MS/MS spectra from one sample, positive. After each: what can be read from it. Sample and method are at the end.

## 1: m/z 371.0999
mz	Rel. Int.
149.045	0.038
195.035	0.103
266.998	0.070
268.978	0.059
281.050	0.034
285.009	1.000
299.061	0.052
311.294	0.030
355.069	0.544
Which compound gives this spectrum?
Likely siloxane background ion. This scan alone may not settle the call. (p = 0.93). Elutes at 88.6 min.

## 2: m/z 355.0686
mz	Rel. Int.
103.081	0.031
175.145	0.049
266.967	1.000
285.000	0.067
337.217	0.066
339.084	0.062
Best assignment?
Likely siloxane background ion. This scan alone may not settle the call. (p = 0.93). Elutes at 88.7 min.

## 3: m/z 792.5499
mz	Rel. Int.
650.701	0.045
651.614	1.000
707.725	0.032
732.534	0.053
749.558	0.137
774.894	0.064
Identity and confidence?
Tentative composition C45H79NO8P+. This scan alone may not settle the call. Elutes at 88.7 min.

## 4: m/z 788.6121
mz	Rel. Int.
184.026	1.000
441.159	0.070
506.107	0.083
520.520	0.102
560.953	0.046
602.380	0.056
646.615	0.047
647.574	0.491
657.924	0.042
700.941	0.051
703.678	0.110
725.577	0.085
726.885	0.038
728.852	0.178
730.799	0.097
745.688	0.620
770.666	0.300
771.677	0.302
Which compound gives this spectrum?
Tentative composition C44H87NO8P+. This scan alone may not settle the call. Elutes at 87.9 min.

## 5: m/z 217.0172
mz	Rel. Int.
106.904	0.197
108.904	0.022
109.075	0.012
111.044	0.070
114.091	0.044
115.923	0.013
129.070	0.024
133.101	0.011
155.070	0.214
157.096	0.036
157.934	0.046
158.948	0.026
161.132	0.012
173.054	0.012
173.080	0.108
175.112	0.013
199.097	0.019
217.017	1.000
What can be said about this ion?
Low-mass fragments fit 111.044 C6H7O2+. Formula: undetermined. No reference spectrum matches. Elutes at 88.6 min.

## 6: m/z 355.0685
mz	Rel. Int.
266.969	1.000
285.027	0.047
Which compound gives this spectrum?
Likely inorganic or metal-containing ion. (p = 0.80). Elutes at 89.8 min.

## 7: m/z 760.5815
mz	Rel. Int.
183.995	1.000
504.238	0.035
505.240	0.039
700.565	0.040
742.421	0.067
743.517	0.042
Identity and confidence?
The ion is C42H83NO8P+. This scan alone may not settle the call. Elutes at 88.2 min.

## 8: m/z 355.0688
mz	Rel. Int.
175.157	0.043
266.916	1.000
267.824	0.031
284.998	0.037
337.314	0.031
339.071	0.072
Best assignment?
Likely siloxane background ion. This scan alone may not settle the call. (p = 0.93). Elutes at 87.6 min.

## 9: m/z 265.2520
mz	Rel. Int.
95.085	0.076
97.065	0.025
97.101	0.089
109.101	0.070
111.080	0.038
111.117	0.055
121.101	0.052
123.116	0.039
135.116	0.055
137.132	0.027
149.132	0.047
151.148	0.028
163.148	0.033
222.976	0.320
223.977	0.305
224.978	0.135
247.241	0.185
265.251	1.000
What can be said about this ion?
The ion is C18H33O+. Elutes at 89.2 min.

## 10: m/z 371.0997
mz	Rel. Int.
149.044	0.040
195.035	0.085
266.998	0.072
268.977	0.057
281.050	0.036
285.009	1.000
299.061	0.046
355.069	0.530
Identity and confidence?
Likely siloxane background ion. This scan alone may not settle the call. (p = 0.93). Elutes at 89.7 min.

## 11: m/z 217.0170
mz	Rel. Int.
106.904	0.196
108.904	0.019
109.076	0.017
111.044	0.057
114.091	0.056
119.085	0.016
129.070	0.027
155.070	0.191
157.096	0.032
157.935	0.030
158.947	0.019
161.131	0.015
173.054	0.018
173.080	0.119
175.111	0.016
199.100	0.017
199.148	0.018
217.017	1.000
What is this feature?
Low-mass fragments fit 111.044 C6H7O2+. Formula: undetermined. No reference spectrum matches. Elutes at 89.7 min.

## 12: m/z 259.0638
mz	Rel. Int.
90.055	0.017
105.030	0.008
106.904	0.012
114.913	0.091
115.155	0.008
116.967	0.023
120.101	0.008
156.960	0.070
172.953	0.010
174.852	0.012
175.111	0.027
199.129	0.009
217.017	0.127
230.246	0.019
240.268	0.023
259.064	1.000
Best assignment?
Neutral losses: C3H6 to 217.017. Formula: undetermined. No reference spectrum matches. Elutes at 87.1 min.

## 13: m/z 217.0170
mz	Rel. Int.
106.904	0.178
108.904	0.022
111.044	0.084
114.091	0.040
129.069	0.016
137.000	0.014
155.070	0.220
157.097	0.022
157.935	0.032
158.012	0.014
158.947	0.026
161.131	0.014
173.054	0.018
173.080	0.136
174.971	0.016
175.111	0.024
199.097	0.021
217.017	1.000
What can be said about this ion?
Low-mass fragments fit 111.044 C6H7O2+. Formula: undetermined. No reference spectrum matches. Elutes at 87.5 min.

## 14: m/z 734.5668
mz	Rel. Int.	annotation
184.015	1.000	C7H7NO3P+
649.127	0.058
716.665	0.048
717.543	0.030
What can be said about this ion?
Tentative composition C40H81NO8P+. (p = 0.70). Elutes at 88.6 min.

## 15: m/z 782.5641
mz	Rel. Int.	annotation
184.015	0.069
599.655	0.166
723.494	1.000	C39H73NaO8P+ loss of C3H9N
Best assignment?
Probably PC O-34:2;O, C42H82NO8P, as [M+Na]+. (p = 0.72). Elutes at 87.2 min.

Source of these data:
Organism or sample type: Mus musculus
MS platform: LTQ Orbitrap Velos
Run details: strain: C57BL/6J; time: 2 days; method: LC-MS/MS lipidomics, positive mode, C18 150 mm; extract: MPLEx chloroform/methanol, lipid phase; treatment: mock (PBS); material: brain cortex
Title: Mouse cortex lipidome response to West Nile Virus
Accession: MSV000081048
